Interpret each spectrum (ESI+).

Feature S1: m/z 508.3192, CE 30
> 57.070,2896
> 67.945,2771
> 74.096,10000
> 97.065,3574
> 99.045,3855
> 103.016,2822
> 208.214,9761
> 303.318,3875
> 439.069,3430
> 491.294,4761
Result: Ion formula C28H47NO5P+; adduct and structure open. Another ion of the same compound would help confirm this. The spectrum may be mixed. Observed at 1.2 min.

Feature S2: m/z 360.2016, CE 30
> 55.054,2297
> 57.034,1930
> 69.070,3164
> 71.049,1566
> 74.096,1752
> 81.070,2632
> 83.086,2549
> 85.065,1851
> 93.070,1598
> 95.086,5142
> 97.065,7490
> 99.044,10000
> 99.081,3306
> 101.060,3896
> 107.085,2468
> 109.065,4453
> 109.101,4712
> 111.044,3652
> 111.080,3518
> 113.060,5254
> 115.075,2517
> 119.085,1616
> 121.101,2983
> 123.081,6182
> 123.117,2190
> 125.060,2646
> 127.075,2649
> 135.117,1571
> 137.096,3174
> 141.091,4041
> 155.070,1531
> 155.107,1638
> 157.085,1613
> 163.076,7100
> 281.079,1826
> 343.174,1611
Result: Best ion formula, uncertain: C17H30NO7+. Another ion of the same compound would help confirm this. (p = 0.81) The spectrum may be mixed. Observed at 1.3 min.
Fragment ions: 55.054: C4H7+; 57.034: C3H5O+; 69.070: C5H9+; 71.049: C4H7O+; 74.096: C4H12N+; 81.070: C6H9+; 83.086: C6H11+; 85.065: C5H9O+; 93.070: C7H9+; 95.086: C7H11+; 97.065: C6H9O+; 99.044: C5H7O2+; 99.081: C6H11O+; 101.060: C5H9O2+; 107.085: C8H11+; 109.065: C7H9O+; 109.101: C8H13+; 111.044: C6H7O2+; 111.080: C7H11O+; 113.060: C6H9O2+; 115.075: C6H11O2+; 119.085: C9H11+; 121.101: C9H13+; 123.081: C8H11O+; 123.117: C9H15+; 125.060: C7H9O2+; 127.075: C7H11O2+; 135.117: C10H15+; 137.096: C9H13O+; 141.091: C8H13O2+; 155.070: C8H11O3+; 155.107: C9H15O2+; 157.085: C8H13O3+; 163.076: C10H11O2+

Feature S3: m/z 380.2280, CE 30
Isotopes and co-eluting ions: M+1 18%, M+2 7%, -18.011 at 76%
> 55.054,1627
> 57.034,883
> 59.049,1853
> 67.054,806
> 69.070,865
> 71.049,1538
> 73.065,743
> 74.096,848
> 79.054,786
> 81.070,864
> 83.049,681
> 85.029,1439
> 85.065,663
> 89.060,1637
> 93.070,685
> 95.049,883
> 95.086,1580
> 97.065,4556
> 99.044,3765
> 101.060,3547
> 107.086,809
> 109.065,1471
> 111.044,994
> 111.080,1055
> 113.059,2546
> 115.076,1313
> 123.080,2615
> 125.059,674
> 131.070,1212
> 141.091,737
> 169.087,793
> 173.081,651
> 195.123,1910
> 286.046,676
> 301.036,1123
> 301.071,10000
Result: Ion C17H34NO8+, likely [M+NH4]+ of C17H30O8; structure open. (p = 0.91). Observed at 1.4 min.
Fragment ions: 55.054: C4H7+; 57.034: C3H5O+; 59.049: C3H7O+; 67.054: C5H7+; 69.070: C5H9+; 71.049: C4H7O+; 73.065: C4H9O+; 79.054: C6H7+; 81.070: C6H9+; 83.049: C5H7O+; 85.029: C4H5O2+; 85.065: C5H9O+; 89.060: C4H9O2+; 93.070: C7H9+; 95.049: C6H7O+; 95.086: C7H11+; 97.065: C6H9O+; 99.044: C5H7O2+; 101.060: C5H9O2+; 107.086: C8H11+; 109.065: C7H9O+; 111.044: C6H7O2+; 111.080: C7H11O+; 113.059: C6H9O2+; 115.076: C6H11O2+; 123.080: C8H11O+; 125.059: C7H9O2+; 131.070: C6H11O3+; 141.091: C8H13O2+; 169.087: C9H13O3+; 173.081: C8H13O4+; 195.123: C8H19O5+

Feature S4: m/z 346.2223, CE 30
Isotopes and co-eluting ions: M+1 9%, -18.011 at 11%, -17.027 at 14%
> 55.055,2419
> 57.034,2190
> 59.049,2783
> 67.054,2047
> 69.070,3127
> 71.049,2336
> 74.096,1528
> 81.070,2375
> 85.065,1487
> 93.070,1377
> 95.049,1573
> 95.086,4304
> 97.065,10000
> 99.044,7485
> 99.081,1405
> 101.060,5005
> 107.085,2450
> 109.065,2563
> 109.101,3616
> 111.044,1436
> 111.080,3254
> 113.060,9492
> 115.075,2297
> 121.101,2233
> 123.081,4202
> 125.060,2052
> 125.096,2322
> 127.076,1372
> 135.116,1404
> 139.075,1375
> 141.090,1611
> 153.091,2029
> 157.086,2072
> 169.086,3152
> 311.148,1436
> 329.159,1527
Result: Ion C17H32NO6+, likely [M+NH4]+ of C17H28O6; structure open. (p = 0.84). Observed at 1.3 min.
Candidates for C17H28O6 [M+NH4]+, with the chance of each: 0.10 C=CCOCC(COCC=C)(COCC1CO1)COCC1CO1; 0.90 not listed
Fragment ions: 55.055: C4H7+; 57.034: C3H5O+; 59.049: C3H7O+; 67.054: C5H7+; 69.070: C5H9+; 71.049: C4H7O+; 81.070: C6H9+; 85.065: C5H9O+; 93.070: C7H9+; 95.049: C6H7O+; 95.086: C7H11+; 97.065: C6H9O+; 99.044: C5H7O2+; 99.081: C6H11O+; 101.060: C5H9O2+; 107.085: C8H11+; 109.065: C7H9O+; 109.101: C8H13+; 111.044: C6H7O2+; 111.080: C7H11O+; 113.060: C6H9O2+; 115.075: C6H11O2+; 121.101: C9H13+; 123.081: C8H11O+; 125.060: C7H9O2+; 125.096: C8H13O+; 127.076: C7H11O2+; 135.116: C10H15+; 139.075: C8H11O2+; 141.090: C8H13O2+; 153.091: C9H13O2+; 157.086: C8H13O3+; 169.086: C9H13O3+

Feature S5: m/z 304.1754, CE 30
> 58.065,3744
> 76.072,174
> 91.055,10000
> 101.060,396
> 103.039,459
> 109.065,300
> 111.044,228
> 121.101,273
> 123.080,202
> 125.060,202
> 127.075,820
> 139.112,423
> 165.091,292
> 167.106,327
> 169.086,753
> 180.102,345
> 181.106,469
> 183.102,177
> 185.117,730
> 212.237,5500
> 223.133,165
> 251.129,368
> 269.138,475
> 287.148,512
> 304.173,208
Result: Best ion formula, uncertain: C14H26NO6+. (p = 0.65) The spectrum may be mixed. Observed at 1.4 min.
Fragment ions: 91.055: C7H7+; 103.039: C4H7O3+; 127.075: C7H11O2+; 139.112: C9H15O+; 169.086: C9H13O3+; 185.117: C10H17O3+; 269.138: C14H21O5+; 304.173: precursor

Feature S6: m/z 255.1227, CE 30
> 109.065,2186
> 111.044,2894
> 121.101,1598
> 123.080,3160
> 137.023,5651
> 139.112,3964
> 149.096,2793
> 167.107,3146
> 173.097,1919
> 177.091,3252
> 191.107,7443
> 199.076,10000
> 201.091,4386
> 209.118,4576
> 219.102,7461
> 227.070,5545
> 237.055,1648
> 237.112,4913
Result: Ion C13H19O5+, likely [M+H]+ of C13H18O5; structure open. (p = 0.85) The spectrum may be mixed. Observed at 1.4 min.
Fragment ions: 109.065: C7H9O+; 111.044: C6H7O2+; 121.101: C9H13+; 123.080: C8H11O+; 137.023: C7H5O3+; 139.112: C9H15O+; 149.096: C10H13O+; 167.107: C10H15O2+; 173.097: C12H13O+; 177.091: C11H13O2+; 191.107: C12H15O2+; 201.091: C13H13O2+; 209.118: C12H17O3+; 219.102: C13H15O3+; 237.112: C13H17O4+

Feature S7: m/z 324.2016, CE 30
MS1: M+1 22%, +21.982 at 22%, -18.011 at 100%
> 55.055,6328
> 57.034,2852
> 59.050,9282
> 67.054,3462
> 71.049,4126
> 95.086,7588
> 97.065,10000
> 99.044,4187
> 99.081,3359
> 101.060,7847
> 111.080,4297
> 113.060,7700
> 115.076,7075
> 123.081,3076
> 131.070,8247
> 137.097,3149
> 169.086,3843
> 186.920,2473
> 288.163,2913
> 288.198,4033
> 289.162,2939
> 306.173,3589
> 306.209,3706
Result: Ion C14H30NO7+, likely [M+NH4]+ of C14H26O7; structure open. (p = 0.88). Observed at 1.4 min.
Fragment ions: 55.055: C4H7+; 57.034: C3H5O+; 59.050: C3H7O+; 67.054: C5H7+; 71.049: C4H7O+; 95.086: C7H11+; 97.065: C6H9O+; 99.044: C5H7O2+; 99.081: C6H11O+; 101.060: C5H9O2+; 111.080: C7H11O+; 113.060: C6H9O2+; 115.076: C6H11O2+; 123.081: C8H11O+; 131.070: C6H11O3+; 137.097: C9H13O+; 169.086: C9H13O3+

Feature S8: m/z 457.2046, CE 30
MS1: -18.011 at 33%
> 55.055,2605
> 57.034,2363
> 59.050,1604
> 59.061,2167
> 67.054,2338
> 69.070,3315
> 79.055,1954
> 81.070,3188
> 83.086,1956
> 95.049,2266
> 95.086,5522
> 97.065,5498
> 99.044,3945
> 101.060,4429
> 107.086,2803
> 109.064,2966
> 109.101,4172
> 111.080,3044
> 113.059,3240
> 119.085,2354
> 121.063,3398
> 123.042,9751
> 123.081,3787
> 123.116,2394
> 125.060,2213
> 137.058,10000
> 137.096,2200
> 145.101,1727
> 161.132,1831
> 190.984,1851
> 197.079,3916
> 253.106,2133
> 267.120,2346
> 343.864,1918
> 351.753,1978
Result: Fragments with one fitting formula: 161.132 C12H17+, 145.101 C11H13+, 137.096 C9H13O+, 125.060 C7H9O2+, 123.081 C8H11O+, 113.059 C6H9O2+, 111.080 C7H11O+, 109.101 C8H13+, 107.086 C8H11+, 101.060 C5H9O2+, 99.044 C5H7O2+, 97.065 C6H9O+, 95.086 C7H11+, 95.049 C6H7O+, 83.086 C6H11+, 81.070 C6H9+, 79.055 C6H7+, 69.070 C5H9+, 67.054 C5H7+, 59.050 C3H7O+, 57.034 C3H5O+, 55.055 C4H7+. Formula candidates: C20H34NaO10+, score 0.31. Observed at 1.3 min.

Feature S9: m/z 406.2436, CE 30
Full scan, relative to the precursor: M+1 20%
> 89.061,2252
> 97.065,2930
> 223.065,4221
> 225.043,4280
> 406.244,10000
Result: Best ion formula, uncertain: C19H36NO8+. A better scan would help confirm this. Observed at 1.2 min.

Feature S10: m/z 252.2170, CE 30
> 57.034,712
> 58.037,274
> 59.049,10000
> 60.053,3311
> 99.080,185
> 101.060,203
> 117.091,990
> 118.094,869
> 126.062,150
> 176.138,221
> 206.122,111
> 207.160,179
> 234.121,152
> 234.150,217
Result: Ion C12H30NO4+, likely [M+NH4]+ of C12H26O4; structure open. (p = 0.89) The spectrum may be mixed. Observed at 1.4 min.
Fragment ions: 57.034: C3H5O+; 59.049: C3H7O+; 117.091: C6H13O2+

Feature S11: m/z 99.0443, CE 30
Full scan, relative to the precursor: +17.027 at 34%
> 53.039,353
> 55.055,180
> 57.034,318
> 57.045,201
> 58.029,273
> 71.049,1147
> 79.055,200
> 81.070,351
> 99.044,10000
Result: Ion C5H7O2+, likely [M+H]+ of C5H6O2; structure open. (p = 0.75). Observed at 1.3 min.
Candidates for C5H6O2 [M+H]+, with the chance of each: 0.04 3,3-dimethylcyclopropane-1,2-dione, CC1(C)C(=O)C1=O; 0.04 1-(3-methyloxiren-2-yl)ethanone, CC(=O)C1=C(C)O1; 0.04 CC1C=CC(=O)O1; 0.88 not listed
Fragment ions: 53.039: C4H5+; 55.055: C4H7+; 57.034: C3H5O+; 71.049: C4H7O+; 99.044: precursor

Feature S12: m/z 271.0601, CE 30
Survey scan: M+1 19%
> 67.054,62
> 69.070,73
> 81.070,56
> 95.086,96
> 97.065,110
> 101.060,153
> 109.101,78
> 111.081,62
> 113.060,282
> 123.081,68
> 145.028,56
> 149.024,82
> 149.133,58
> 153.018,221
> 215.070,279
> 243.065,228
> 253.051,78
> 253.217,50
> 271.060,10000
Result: Ion formula C15H11O5+; adduct and structure open. Observed at 1.3 min.

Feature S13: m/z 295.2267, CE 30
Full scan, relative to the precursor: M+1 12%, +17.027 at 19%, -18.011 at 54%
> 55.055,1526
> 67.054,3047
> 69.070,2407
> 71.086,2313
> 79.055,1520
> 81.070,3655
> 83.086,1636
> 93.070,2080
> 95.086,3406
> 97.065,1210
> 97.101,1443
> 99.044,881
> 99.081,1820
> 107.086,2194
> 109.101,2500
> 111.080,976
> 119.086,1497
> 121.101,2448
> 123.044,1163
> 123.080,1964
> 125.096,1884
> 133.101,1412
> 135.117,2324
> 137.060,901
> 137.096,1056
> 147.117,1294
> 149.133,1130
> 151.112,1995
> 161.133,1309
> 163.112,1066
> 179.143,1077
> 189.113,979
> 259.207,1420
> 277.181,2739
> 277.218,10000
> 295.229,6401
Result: Fragments with one fitting formula: 163.112 C11H15O+, 161.133 C12H17+, 151.112 C10H15O+, 149.133 C11H17+, 147.117 C11H15+, 137.096 C9H13O+, 137.060 C8H9O2+, 135.117 C10H15+, 133.101 C10H13+, 125.096 C8H13O+, 123.080 C8H11O+, 123.044 C7H7O2+, 121.101 C9H13+, 119.086 C9H11+, 111.080 C7H11O+, 109.101 C8H13+, 107.086 C8H11+, 99.081 C6H11O+, 99.044 C5H7O2+, 97.101 C7H13+, 97.065 C6H9O+, 95.086 C7H11+, 93.070 C7H9+, 79.055 C6H7+, 71.086 C5H11+, 69.070 C5H9+, 67.054 C5H7+, 55.055 C4H7+. Observed at 1.3 min.

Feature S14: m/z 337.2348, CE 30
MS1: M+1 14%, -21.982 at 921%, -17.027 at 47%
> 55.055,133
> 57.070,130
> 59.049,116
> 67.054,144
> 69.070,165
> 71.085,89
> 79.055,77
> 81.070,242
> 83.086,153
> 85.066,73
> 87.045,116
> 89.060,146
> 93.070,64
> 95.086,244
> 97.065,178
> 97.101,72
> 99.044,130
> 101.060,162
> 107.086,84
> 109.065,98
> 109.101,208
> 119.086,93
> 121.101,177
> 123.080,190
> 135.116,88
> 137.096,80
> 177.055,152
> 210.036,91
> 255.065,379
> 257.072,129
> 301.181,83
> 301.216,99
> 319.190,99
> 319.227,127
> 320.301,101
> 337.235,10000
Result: Ion C18H34NaO4+, likely [M+Na]+ of C18H34O4; structure open. Another ion of the same compound would help confirm this. (p = 0.76). Observed at 1.3 min.
Fragment ions: 55.055: C4H7+; 57.070: C4H9+; 59.049: C3H7O+; 67.054: C5H7+; 69.070: C5H9+; 71.085: C5H11+; 79.055: C6H7+; 81.070: C6H9+; 83.086: C6H11+; 85.066: C5H9O+; 87.045: C4H7O2+; 93.070: C7H9+; 95.086: C7H11+; 97.065: C6H9O+; 97.101: C7H13+; 99.044: C5H7O2+; 101.060: C5H9O2+; 107.086: C8H11+; 109.065: C7H9O+; 109.101: C8H13+; 119.086: C9H11+; 121.101: C9H13+; 123.080: C8H11O+; 135.116: C10H15+; 137.096: C9H13O+; 337.235: precursor

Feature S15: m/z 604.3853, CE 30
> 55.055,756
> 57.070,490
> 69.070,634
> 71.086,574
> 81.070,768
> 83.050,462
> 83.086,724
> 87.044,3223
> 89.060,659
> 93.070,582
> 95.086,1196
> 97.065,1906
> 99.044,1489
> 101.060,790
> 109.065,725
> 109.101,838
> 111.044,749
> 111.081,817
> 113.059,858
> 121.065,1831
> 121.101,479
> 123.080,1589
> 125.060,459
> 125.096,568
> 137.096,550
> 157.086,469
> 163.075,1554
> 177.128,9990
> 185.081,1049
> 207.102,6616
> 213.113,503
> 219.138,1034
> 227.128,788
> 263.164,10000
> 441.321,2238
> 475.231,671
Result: [M+NH4]+ of C34H50O8; best candidate, uncertain: Cc1cc(CCC(=O)OCCOCCOCCOC(=O)CCc2cc(C)c(O)c(C(C)(C)C)c2)cc(C(C)(C)C)c1O. (p = 0.59) The spectrum may be mixed. Observed at 1.3 min.
Candidates for C34H50O8 [M+NH4]+, with the chance of each: 0.59 Cc1cc(CCC(=O)OCCOCCOCCOC(=O)CCc2cc(C)c(O)c(C(C)(C)C)c2)cc(C(C)(C)C)c1O; 0.41 not listed
Fragment ions: 55.055: C4H7+; 57.070: C4H9+; 69.070: C5H9+; 71.086: C5H11+; 81.070: C6H9+; 83.050: C5H7O+; 83.086: C6H11+; 87.044: C4H7O2+; 93.070: C7H9+; 95.086: C7H11+; 97.065: C6H9O+; 99.044: C5H7O2+; 101.060: C5H9O2+; 109.065: C7H9O+; 109.101: C8H13+; 111.044: C6H7O2+; 111.081: C7H11O+; 113.059: C6H9O2+; 121.065: C8H9O+; 121.101: C9H13+; 123.080: C8H11O+; 125.060: C7H9O2+; 125.096: C8H13O+; 137.096: C9H13O+; 157.086: C8H13O3+; 163.075: C10H11O2+; 177.128: C12H17O+; 185.081: C9H13O4+; 207.102: C12H15O3+; 213.113: C11H17O4+; 219.138: C14H19O2+; 227.128: C12H19O4+; 263.164: C16H23O3+; 441.321: C25H45O6+

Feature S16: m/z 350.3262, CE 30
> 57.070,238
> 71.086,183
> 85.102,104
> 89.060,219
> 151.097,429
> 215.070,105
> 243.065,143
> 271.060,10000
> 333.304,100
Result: Best ion formula, uncertain: C19H44NO4+. This spectrum alone may not be enough to confirm it. Some main peaks are unassigned, so the spectrum may be mixed. The spectrum may be mixed. Observed at 1.3 min.

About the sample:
Acquired on: Thermo Q Exactive HF hybrid Orbitrap
Preparation in this study: Intestinal content lysed in acetonitrile/methanol/ammonium bicarbonate, protein precipitated with methanol, MTBE liquid-liquid extraction, hydrophilic phase analysed by HILIC ( XBridge BEH Amide) on Q Exactive HF, positive mode.
Run type: pooled QC
Sample: chromatography: HILIC; XBridge BEH Amide (100 x 2.1mm,2.5um); material: Feces
Project: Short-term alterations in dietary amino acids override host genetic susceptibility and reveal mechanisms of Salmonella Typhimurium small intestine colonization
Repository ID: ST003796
